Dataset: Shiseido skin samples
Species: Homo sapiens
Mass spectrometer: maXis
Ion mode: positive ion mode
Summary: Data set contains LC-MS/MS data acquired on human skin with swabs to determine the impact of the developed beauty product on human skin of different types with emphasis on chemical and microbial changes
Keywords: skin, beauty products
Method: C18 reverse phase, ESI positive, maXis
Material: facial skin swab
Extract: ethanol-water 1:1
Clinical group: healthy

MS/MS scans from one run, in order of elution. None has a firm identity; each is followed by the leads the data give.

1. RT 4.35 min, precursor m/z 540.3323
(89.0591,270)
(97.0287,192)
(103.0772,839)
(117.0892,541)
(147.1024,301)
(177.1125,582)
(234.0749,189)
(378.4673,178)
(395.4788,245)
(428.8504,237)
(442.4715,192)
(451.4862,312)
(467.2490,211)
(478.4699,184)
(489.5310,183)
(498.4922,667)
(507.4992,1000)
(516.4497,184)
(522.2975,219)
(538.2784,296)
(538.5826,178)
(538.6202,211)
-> Formula: undetermined. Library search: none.

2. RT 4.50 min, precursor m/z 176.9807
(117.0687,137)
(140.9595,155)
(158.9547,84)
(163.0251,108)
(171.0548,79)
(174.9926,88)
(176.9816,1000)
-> Reads as inorganic or metal-containing ion. This scan alone may not settle the call. (p = 0.72)

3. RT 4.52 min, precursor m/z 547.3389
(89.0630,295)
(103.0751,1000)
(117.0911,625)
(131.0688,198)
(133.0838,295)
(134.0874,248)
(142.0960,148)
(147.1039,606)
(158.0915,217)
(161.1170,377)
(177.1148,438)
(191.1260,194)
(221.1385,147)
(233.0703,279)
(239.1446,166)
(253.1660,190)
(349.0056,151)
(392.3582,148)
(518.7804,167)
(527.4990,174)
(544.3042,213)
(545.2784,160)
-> Best ion formula, uncertain: C24H51O13+. This scan alone may not settle the call. Some main peaks are unassigned, so the spectrum may be mixed.

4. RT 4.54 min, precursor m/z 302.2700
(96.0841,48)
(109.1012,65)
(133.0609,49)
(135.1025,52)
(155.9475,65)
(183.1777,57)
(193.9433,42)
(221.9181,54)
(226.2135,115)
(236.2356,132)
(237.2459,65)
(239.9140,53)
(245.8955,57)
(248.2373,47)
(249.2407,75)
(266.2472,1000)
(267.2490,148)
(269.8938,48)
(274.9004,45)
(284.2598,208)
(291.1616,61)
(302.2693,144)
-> Ion C17H36NO3+, likely [M+H]+ of C17H35NO3; structure open. This scan alone may not settle the call. (p = 0.73).
Annotated peaks: 109.1012 = C8H13+; 135.1025 = C6H15O3+; 236.2356 = C16H30N+ (loss of CH6O3); 248.2373 = C17H30N+ (loss of 3 H2O); 266.2472 = C17H32NO+ (loss of 2 H2O); 284.2598 = C17H34NO2+ (loss of H2O); 302.2693 = C17H36NO3+ precursor

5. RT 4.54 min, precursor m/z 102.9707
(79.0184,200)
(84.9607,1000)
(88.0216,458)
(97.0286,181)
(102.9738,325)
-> Reads as inorganic or metal-containing ion. This scan alone may not settle the call. (p = 0.77)

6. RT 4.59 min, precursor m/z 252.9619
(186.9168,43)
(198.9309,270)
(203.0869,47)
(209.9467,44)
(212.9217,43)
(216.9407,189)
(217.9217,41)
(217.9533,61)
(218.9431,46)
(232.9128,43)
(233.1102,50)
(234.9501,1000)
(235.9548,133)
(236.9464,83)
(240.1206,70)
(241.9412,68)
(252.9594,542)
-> Reads as inorganic or metal-containing ion. (p = 0.80)

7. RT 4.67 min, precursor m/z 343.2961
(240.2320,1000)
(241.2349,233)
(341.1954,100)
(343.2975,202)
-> Best ion formula, uncertain: C19H39N2O3+. Likely class: Carboxylic acids and derivatives. (p = 0.70).
Annotated peaks: 240.2320 = C15H30NO+; 343.2975 = C19H39N2O3+ precursor

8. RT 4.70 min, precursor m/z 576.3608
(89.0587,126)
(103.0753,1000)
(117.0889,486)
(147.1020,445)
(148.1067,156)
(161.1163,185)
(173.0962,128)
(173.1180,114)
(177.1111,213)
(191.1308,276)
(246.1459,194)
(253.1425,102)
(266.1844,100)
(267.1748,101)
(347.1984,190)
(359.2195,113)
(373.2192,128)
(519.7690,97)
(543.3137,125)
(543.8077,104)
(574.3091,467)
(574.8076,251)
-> The ion is C25H54NO13+. This scan alone may not settle the call. (p = 0.92).
Annotated peaks: 89.0587 = C4H9O2+; 103.0753 = C5H11O2+; 147.1020 = C7H15O3+; 161.1163 = C8H17O3+; 173.0962 = C12H13O+; 173.1180 = C9H17O3+; 177.1111 = C8H17O4+; 253.1425 = C14H21O4+; 267.1748 = C19H23O+

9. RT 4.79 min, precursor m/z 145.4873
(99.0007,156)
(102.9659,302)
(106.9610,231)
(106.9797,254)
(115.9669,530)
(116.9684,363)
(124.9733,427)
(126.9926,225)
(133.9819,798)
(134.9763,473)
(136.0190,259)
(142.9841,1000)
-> Reads as inorganic or metal-containing ion. (p = 0.80)

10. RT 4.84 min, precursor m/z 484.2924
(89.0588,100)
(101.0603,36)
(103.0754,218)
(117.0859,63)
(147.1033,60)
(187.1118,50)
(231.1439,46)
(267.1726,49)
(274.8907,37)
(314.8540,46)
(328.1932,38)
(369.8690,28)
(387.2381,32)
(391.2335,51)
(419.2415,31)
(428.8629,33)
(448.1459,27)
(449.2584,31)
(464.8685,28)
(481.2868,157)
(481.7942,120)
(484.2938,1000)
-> Losses from the precursor: H2O + NH3 to 449.2584. Formula: undetermined. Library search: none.

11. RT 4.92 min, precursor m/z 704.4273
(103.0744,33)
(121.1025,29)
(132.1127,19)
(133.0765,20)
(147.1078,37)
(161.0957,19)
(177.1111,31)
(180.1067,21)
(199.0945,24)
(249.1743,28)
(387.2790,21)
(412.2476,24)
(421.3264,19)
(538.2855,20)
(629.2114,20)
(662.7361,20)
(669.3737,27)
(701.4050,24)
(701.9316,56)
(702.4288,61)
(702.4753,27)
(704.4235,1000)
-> Formula: undetermined. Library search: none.

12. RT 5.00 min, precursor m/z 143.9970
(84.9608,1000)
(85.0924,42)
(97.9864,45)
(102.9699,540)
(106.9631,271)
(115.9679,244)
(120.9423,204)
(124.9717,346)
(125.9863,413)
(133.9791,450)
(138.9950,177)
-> Reads as inorganic or metal-containing ion. (p = 0.80)

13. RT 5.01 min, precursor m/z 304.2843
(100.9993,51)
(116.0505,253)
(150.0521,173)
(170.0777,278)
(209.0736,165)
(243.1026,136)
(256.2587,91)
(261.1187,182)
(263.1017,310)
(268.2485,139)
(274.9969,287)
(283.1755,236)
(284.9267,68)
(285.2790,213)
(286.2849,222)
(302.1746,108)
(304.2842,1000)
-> Best ion formula, uncertain: C17H38NO3+. This scan alone may not settle the call. Some main peaks are unassigned, so the spectrum may be mixed.

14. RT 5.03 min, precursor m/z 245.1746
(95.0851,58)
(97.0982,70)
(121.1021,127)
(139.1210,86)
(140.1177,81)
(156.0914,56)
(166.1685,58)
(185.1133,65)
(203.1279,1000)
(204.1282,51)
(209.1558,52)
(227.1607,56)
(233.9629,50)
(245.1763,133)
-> Ion C13H25O4+, likely [M+H]+ of C13H24O4; structure open. This scan alone may not settle the call. (p = 0.89).
Annotated peaks: 95.0851 = C7H11+; 121.1021 = C9H13+; 203.1279 = C10H19O4+ (loss of C3H6); 209.1558 = C13H21O2+ (loss of 2 H2O); 245.1763 = C13H25O4+ precursor

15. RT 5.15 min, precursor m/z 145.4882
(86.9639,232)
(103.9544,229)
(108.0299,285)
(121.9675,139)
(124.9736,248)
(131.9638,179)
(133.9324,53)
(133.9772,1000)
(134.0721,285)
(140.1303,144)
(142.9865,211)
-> Reads as inorganic or metal-containing ion. This scan alone may not settle the call. (p = 0.57)
